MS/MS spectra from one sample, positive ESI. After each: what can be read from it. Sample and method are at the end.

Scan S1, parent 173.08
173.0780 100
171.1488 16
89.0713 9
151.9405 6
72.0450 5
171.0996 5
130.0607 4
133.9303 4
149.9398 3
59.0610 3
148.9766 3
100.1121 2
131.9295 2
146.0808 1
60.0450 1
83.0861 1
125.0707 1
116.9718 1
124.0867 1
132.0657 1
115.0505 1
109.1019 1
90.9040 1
Unknown. It comes off at 21.6 min.

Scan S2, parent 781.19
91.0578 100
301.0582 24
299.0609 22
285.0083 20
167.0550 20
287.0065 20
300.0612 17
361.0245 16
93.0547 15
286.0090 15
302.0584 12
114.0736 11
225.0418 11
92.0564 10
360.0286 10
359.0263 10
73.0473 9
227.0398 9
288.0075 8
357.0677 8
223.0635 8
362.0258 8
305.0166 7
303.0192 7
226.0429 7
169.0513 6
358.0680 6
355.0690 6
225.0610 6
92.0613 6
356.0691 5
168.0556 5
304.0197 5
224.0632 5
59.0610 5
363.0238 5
Fragments with one fitting formula: 169.0513 C9H5N4+, 93.0547 C3H9O3+, 59.0610 C2H7N2+. It comes off at 20.7 min.

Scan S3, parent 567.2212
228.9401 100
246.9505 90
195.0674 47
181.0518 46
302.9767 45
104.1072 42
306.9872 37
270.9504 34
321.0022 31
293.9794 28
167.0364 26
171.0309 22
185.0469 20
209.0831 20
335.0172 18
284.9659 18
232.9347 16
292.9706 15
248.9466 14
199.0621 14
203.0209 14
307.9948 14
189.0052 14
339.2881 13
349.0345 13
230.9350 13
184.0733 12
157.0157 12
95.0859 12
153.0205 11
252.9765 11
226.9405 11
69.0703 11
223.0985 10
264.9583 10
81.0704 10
Fragments with one fitting formula: 104.1072 C5H14NO+, 95.0859 C7H11+, 81.0704 C6H9+, 69.0703 C5H9+. Often a marker: 104.1072 (choline); isomers are possible. It comes off at 21.5 min.

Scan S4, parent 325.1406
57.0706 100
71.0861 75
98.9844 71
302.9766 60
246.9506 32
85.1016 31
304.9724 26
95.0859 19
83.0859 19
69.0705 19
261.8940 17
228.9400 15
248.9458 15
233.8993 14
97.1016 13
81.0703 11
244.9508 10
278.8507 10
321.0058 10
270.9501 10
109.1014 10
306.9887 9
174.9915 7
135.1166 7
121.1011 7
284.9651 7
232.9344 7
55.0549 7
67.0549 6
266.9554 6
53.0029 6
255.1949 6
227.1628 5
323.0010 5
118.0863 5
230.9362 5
Fragments with one fitting formula: 121.1011 C9H13+, 118.0863 C5H12NO2+, 109.1014 C8H13+, 97.1016 C7H13+, 95.0859 C7H11+, 85.1016 C6H13+, 83.0859 C6H11+, 81.0703 C6H9+, 71.0861 C5H11+, 69.0705 C5H9+, 67.0549 C5H7+, 57.0706 C4H9+, 55.0549 C4H7+. It comes off at 21.5 min.

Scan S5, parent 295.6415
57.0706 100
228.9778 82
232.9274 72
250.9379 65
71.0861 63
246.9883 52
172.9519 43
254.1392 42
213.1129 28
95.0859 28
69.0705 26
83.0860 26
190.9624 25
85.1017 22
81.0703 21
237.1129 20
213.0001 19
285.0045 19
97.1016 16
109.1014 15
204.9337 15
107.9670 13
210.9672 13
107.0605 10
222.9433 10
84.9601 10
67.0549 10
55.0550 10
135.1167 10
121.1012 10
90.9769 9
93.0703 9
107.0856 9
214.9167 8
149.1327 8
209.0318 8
Fragments with one fitting formula: 95.0859 C7H11+, 93.0703 C7H9+, 85.1017 C6H13+, 83.0860 C6H11+, 81.0703 C6H9+, 71.0861 C5H11+, 69.0705 C5H9+, 67.0549 C5H7+. It comes off at 21.9 min.

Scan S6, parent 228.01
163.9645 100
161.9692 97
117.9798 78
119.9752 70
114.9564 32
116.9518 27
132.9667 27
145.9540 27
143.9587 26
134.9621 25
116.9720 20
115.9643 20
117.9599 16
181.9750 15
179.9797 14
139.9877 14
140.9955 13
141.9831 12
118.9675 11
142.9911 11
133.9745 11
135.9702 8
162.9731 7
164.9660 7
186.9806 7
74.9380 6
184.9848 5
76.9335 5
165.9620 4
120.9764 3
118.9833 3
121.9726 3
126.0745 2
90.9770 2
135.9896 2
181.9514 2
Reads as inorganic or metal-containing ion. Confidence 0.80. It comes off at 21.6 min.

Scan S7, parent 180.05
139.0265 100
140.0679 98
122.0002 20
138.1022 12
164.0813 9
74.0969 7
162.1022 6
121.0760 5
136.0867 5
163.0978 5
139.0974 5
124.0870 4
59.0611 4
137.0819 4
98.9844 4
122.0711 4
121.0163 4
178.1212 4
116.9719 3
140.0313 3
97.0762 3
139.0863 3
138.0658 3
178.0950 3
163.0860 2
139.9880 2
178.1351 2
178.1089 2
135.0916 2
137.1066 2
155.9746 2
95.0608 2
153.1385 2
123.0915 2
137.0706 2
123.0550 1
No confident match or formula. It comes off at 21.4 min.

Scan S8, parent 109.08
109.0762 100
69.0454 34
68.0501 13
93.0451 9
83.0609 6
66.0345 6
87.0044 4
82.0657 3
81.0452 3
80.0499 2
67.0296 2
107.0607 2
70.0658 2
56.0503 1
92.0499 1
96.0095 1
Not annotated. It comes off at 21.2 min.

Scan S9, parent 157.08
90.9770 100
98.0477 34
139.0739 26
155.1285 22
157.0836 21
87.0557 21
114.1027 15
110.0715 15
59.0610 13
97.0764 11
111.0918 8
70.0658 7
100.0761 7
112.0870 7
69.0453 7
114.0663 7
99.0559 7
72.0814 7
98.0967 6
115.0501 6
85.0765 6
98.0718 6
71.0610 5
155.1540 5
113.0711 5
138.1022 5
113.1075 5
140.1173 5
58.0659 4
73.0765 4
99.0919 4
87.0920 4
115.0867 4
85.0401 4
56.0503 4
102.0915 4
Fragments with one fitting formula: 111.0918 C6H11N2+, 98.0967 C6H12N+, 97.0764 C5H9N2+, 85.0765 C4H9N2+, 72.0814 C4H10N+, 71.0610 C3H7N2+, 70.0658 C4H8N+, 69.0453 C3H5N2+, 59.0610 C2H7N2+. It comes off at 21.0 min.

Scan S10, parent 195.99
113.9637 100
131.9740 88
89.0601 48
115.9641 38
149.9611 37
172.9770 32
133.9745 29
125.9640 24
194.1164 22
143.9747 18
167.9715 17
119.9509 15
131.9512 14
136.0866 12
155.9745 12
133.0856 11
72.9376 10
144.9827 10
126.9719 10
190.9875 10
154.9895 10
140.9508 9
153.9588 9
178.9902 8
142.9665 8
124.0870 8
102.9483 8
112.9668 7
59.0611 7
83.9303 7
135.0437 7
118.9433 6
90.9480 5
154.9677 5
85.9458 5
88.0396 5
Reads as inorganic or metal-containing ion. Confidence 0.80. It comes off at 21.6 min.

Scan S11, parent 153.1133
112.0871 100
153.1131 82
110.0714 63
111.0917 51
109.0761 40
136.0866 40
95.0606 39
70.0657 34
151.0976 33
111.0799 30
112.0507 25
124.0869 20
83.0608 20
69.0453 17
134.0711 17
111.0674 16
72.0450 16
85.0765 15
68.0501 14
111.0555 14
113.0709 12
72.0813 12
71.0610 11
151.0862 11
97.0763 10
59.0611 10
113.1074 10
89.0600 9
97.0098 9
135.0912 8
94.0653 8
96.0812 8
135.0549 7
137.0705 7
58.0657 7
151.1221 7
Fragments with one fitting formula: 124.0869 C6H10N3+, 112.0871 C5H10N3+, 111.0917 C6H11N2+, 110.0714 C5H8N3+, 109.0761 C6H9N2+, 97.0763 C5H9N2+, 96.0812 C6H10N+, 95.0606 C5H7N2+, 94.0653 C6H8N+, 85.0765 C4H9N2+, 83.0608 C4H7N2+, 72.0813 C4H10N+, 71.0610 C3H7N2+, 70.0657 C4H8N+, 69.0453 C3H5N2+, 68.0501 C4H6N+, 59.0611 C2H7N2+, 58.0657 C3H8N+. Often a marker: 110.0714 (histidine immonium), 70.0657 (proline immonium); isomers are possible. It comes off at 20.9 min.

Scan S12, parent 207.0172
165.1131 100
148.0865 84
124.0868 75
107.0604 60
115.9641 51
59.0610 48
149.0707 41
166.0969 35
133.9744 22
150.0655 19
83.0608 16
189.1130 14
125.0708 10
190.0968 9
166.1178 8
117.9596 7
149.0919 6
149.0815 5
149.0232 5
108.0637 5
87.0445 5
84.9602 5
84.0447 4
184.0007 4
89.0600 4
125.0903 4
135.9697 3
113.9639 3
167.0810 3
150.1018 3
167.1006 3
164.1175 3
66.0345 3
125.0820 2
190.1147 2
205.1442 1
Fragments with one fitting formula: 83.0608 C4H7N2+, 59.0610 C2H7N2+. It comes off at 21.5 min.

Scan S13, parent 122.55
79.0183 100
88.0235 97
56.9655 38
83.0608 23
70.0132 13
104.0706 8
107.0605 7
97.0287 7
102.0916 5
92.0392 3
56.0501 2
No confident match or formula. It comes off at 21.7 min.

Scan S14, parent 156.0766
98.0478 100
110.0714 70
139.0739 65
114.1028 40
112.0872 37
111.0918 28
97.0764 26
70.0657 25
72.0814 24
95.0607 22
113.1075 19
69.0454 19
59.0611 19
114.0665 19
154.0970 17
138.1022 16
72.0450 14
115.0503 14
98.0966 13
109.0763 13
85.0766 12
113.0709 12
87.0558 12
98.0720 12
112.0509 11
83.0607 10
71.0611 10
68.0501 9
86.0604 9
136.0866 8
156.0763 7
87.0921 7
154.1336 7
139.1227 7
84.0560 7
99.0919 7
Fragments with one fitting formula: 115.0503 C4H7N2O2+, 114.0665 C4H8N3O+, 113.0709 C5H9N2O+, 112.0872 C5H10N3+, 112.0509 C4H6N3O+, 110.0714 C5H8N3+, 109.0763 C6H9N2+, 98.0720 C4H8N3+, 97.0764 C5H9N2+, 95.0607 C5H7N2+, 87.0921 C4H11N2+, 87.0558 C3H7N2O+, 86.0604 C4H8NO+, 85.0766 C4H9N2+, 84.0560 C3H6N3+, 83.0607 C4H7N2+, 72.0814 C4H10N+, 72.0450 C3H6NO+, 71.0611 C3H7N2+, 70.0657 C4H8N+, 69.0454 C3H5N2+, 68.0501 C4H6N+, 59.0611 C2H7N2+. Often a marker: 110.0714 (histidine immonium), 70.0657 (proline immonium); isomers are possible. It comes off at 20.7 min.

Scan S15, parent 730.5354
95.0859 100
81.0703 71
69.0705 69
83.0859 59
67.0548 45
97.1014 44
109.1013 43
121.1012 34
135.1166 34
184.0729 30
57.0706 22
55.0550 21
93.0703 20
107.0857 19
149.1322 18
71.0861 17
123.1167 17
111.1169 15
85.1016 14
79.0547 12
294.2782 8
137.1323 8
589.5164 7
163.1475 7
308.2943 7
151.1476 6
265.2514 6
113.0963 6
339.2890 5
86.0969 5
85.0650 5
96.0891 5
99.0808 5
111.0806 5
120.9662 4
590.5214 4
Fragments with one fitting formula: 123.1167 C9H15+, 121.1012 C9H13+, 113.0963 C7H13O+, 111.1169 C8H15+, 109.1013 C8H13+, 107.0857 C8H11+, 97.1014 C7H13+, 95.0859 C7H11+, 93.0703 C7H9+, 85.1016 C6H13+, 83.0859 C6H11+, 81.0703 C6H9+, 79.0547 C6H7+, 71.0861 C5H11+, 69.0705 C5H9+, 67.0548 C5H7+, 57.0706 C4H9+, 55.0550 C4H7+. It comes off at 21.3 min.

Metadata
Organism: Nostoc punctiforme
Mass spectrometer: Q Exactive
Study design: Nostoc punctiforme wild type and a pks2 knockout mutant were grown on nitrogen-replete (BG11) and nitrogen-free (BG110) agar. Colonies and surrounding agar were extracted to compare metabolite profiles between mutant and wild type.
Preparation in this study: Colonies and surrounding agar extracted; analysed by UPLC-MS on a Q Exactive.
Strain: ATCC 29133 (PCC 73102)
Medium: BG110 agar (no nitrogen)
Extract: colony and surrounding agar
Genotype: pks2 knockout
Project: Nostoc punctiforme ATCC 29133
Accession: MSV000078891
